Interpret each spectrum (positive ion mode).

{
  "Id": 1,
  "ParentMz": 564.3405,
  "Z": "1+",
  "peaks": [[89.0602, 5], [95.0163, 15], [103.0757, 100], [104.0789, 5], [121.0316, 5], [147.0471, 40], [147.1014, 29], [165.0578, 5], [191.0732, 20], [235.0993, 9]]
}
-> Tentative composition C24H54NO11S+. Retention 3.0 min.
Peak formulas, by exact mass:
- 235.0993: C10H19O4S+
- 191.0732: C8H15O3S+
- 165.0578: C6H13O3S+
- 147.1014: C7H15O3+
- 147.0471: C6H11O2S+
- 121.0316: C4H9O2S+
- 103.0757: C5H11O2+
- 95.0163: C2H7O2S+
- 89.0602: C4H9O2+

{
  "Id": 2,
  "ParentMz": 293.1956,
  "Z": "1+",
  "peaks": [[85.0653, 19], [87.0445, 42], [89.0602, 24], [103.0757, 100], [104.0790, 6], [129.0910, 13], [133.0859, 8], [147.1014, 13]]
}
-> Ion C14H29O6+, likely [M+H]+ of C14H28O6; structure open. Retention 3.0 min.
Candidates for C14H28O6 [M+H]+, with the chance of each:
- C=CCOCCOCCOCCOCCOCCOC: 0.47
- 2,12-dimethyl-1,4,7,10,13,16-hexaoxacyclooctadecane, CC1COCCOCCOCC(C)OCCOCCO1: 0.03
- other: 0.50
Peak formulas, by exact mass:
- 147.1014: C7H15O3+
- 133.0859: C6H13O3+
- 129.0910: C7H13O2+
- 103.0757: C5H11O2+
- 89.0602: C4H9O2+
- 87.0445: C4H7O2+
- 85.0653: C5H9O+

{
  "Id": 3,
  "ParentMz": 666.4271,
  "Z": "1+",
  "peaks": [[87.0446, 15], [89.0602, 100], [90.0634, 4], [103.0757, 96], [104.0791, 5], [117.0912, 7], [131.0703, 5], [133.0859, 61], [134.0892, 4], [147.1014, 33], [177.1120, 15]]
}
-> [M+NH4]+ of C29H60O15, probably COCCOCCOCCOCCOCCOCCOCCOCCOCCOCCOCCOCCOCCOCCO. Likely class: Organooxygen compounds. Retention 3.0 min.
Candidates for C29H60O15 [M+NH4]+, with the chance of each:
- COCCOCCOCCOCCOCCOCCOCCOCCOCCOCCOCCOCCOCCOCCO: 0.72
- other: 0.28
Peak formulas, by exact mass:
- 177.1120: C8H17O4+
- 147.1014: C7H15O3+ from *CCOCCOCCOC
- 133.0859: C6H13O3+
- 131.0703: C6H11O3+
- 117.0912: C6H13O2+
- 103.0757: C5H11O2+ from *CCOCCOC
- 89.0602: C4H9O2+
- 87.0446: C4H7O2+

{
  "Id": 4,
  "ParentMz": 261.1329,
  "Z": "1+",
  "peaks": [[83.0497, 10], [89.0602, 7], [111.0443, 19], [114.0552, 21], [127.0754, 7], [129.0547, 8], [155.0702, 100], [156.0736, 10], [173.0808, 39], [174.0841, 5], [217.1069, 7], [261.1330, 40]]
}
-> Tentative composition C12H21O6+. Possibly formed in the source. Retention 3.0 min.
Peak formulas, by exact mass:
- 261.1330: C12H21O6+ precursor
- 217.1069: C10H17O5+ loss of C2H4O
- 129.0547: C6H9O3+
- 127.0754: C7H11O2+
- 111.0443: C6H7O2+
- 89.0602: C4H9O2+
- 83.0497: C5H7O+

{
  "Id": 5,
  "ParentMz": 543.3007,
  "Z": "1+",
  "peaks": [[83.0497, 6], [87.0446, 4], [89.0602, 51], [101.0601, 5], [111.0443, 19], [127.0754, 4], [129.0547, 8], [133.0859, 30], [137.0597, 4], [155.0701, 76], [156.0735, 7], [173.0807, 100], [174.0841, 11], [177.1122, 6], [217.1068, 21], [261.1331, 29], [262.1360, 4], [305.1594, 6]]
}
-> Tentatively O=C(O)CCCCC(=O)OCCOCCOCCOCCOCCOCCOCCOCCOCCO (C24H46O13, [M+H]+). Likely class: Hydroxy acids and derivatives. Retention 3.0 min.
Candidates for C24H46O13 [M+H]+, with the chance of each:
- O=C(O)CCCCC(=O)OCCOCCOCCOCCOCCOCCOCCOCCOCCO: 0.52
- other: 0.48
Peak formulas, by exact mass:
- 305.1594: C14H25O7+
- 261.1331: C12H21O6+
- 217.1068: C10H17O5+
- 177.1122: C8H17O4+
- 137.0597: C8H9O2+
- 133.0859: C6H13O3+
- 129.0547: C6H9O3+
- 127.0754: C7H11O2+
- 111.0443: C6H7O2+
- 101.0601: C5H9O2+
- 89.0602: C4H9O2+
- 87.0446: C4H7O2+
- 83.0497: C5H7O+

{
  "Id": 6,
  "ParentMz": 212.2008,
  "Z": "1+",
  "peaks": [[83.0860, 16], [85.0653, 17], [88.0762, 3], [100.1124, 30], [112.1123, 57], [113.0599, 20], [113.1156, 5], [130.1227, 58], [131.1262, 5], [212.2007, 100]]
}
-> Ion C13H26NO+, likely [M+H]+ of C13H25NO; structure open. Retention 3.0 min.
Peak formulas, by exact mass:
- 212.2007: C13H26NO+ precursor
- 130.1227: C7H16NO+ loss of C6H10
- 112.1123: C7H14N+
- 100.1124: C6H14N+
- 88.0762: C4H10NO+
- 85.0653: C5H9O+
- 83.0860: C6H11+

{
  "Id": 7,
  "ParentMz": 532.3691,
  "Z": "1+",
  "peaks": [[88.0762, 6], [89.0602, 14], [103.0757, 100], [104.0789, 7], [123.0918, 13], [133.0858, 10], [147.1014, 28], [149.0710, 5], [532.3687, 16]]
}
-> Tentative composition C24H54NO11+. Retention 3.0 min.
Candidates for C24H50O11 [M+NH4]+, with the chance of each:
- COCCOCCOCCOCCOCCOCCOCCOCCOCCOCCOC(C)C: 0.38
- other: 0.62
Peak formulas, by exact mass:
- 532.3687: C24H54NO11+ precursor
- 147.1014: C7H15O3+
- 133.0858: C6H13O3+
- 103.0757: C5H11O2+
- 89.0602: C4H9O2+

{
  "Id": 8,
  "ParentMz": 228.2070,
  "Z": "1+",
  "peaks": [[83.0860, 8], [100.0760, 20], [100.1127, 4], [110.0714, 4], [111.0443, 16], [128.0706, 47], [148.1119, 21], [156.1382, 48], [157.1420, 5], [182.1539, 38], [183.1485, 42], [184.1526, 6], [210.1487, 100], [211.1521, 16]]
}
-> Tentative composition C12H26N3O+. This scan alone may not settle the call. Much of the strong signal is not assigned to this ion. Retention 3.1 min.

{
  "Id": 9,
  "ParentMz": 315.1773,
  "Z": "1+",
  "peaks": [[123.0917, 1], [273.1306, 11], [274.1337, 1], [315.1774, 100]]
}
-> Tentative composition C14H28NaO6+. Retention 3.1 min.
Peak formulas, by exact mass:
- 315.1774: C14H28NaO6+ precursor
- 273.1306: C11H22NaO6+ loss of C3H6

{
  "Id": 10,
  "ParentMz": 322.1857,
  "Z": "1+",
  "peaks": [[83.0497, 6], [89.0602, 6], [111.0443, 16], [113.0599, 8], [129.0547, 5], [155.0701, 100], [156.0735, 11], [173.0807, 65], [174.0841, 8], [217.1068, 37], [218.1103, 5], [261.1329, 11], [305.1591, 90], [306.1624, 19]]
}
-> Tentatively 1,4,7,10,13-pentaoxacyclononadecane-14,19-dione, O=C1CCCCC(=O)OCCOCCOCCOCCO1 (C14H24O7, [M+NH4]+). Retention 3.1 min.
Candidates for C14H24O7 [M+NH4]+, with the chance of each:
- 1,4,7,10,13-pentaoxacyclononadecane-14,19-dione, O=C1CCCCC(=O)OCCOCCOCCOCCO1: 0.52
- other: 0.48
Peak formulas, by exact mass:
- 305.1591: C14H25O7+ loss of NH3
- 261.1329: C12H21O6+ loss of C2H7NO
- 217.1068: C10H17O5+
- 129.0547: C6H9O3+
- 113.0599: C6H9O2+
- 111.0443: C6H7O2+
- 89.0602: C4H9O2+
- 83.0497: C5H7O+

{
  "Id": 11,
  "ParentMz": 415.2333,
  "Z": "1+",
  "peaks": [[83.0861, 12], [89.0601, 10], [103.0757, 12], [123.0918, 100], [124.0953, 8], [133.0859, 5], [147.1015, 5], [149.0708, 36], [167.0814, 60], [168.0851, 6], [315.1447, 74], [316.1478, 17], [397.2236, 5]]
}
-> Tentative composition C22H31N4O4+. Retention 3.1 min.
Peak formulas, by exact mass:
- 397.2236: C22H29N4O3+ loss of H2O
- 315.1447: C16H19N4O3+
- 167.0814: C8H11N2O2+
- 149.0708: C8H9N2O+
- 147.1015: C7H15O3+
- 123.0918: C7H11N2+
- 103.0757: C5H11O2+
- 83.0861: C6H11+

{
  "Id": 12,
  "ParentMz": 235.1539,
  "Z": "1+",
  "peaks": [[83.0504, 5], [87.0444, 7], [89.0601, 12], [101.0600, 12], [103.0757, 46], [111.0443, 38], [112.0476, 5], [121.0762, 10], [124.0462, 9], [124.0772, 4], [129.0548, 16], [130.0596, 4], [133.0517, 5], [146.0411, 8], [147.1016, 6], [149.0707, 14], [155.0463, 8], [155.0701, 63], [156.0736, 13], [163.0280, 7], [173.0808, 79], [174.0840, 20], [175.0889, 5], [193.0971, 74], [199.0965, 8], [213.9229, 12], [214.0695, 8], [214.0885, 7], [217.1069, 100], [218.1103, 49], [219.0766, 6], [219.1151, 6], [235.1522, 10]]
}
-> Fragments with one fitting formula: 121.0762 C7H9N2+, 89.0601 C4H9O2+, 87.0444 C4H7O2+. Formula: undetermined. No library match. Retention 3.1 min.

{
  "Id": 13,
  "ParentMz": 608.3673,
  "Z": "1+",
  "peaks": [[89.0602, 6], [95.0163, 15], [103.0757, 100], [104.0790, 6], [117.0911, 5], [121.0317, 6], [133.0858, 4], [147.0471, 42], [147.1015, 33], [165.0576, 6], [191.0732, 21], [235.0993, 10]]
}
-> Tentative composition C26H58NO12S+. Retention 3.1 min.
Peak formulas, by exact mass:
- 235.0993: C10H19O4S+
- 191.0732: C8H15O3S+
- 147.1015: C7H15O3+
- 147.0471: C6H11O2S+
- 133.0858: C6H13O3+
- 121.0317: C4H9O2S+
- 117.0911: C6H13O2+
- 103.0757: C5H11O2+
- 95.0163: C2H7O2S+
- 89.0602: C4H9O2+

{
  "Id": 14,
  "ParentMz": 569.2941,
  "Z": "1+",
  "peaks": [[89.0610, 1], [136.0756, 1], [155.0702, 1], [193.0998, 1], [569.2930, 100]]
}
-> Tentative composition C24H50NaO11S+. This ion alone may not settle the call. Retention 3.1 min.
Peak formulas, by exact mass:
- 569.2930: C24H50NaO11S+ precursor
- 89.0610: C4H9O2+

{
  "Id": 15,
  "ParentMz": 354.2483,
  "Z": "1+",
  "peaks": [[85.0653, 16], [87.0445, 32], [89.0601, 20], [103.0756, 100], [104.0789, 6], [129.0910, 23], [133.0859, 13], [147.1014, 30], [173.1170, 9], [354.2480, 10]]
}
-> Ion C16H36NO7+, likely [M+NH4]+ of C16H32O7; structure open. Likely class: Organooxygen compounds. Retention 3.1 min.
Peak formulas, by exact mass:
- 354.2480: C16H36NO7+ precursor
- 173.1170: C9H17O3+
- 147.1014: C7H15O3+
- 133.0859: C6H13O3+
- 129.0910: C7H13O2+
- 103.0756: C5H11O2+
- 89.0601: C4H9O2+
- 87.0445: C4H7O2+
- 85.0653: C5H9O+

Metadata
Organism or sample type: Homo sapiens
Acquired on: Q Exactive
Preparation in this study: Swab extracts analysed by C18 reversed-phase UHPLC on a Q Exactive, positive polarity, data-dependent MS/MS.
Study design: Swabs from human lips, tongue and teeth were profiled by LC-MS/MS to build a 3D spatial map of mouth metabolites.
Material: mouth swab
Method: C18 RP-UHPLC, Q Exactive, positive mode
Project: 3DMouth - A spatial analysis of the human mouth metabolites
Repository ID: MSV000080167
